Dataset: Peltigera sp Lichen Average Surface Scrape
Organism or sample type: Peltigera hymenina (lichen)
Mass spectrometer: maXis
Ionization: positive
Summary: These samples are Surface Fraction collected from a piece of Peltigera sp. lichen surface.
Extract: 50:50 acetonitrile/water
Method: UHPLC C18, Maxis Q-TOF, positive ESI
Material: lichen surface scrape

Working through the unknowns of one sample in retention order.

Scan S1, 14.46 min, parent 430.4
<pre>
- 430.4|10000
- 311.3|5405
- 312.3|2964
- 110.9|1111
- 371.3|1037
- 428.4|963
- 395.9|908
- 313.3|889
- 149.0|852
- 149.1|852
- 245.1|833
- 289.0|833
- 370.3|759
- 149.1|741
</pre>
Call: Tentative composition C25H52NO4+. A better scan would help confirm this.

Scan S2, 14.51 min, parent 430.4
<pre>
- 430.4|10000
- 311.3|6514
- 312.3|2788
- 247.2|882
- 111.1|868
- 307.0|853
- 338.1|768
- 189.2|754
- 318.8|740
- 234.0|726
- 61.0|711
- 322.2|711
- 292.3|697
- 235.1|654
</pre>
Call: Tentative composition C25H52NO4+. A better scan would help confirm this.

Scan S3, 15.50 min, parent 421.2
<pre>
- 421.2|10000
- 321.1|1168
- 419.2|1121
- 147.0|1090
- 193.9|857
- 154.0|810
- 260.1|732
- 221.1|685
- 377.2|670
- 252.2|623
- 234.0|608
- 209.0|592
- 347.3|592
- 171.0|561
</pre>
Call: Tentative composition C18H39NaO7P+. Another ion of the same compound would help confirm this.
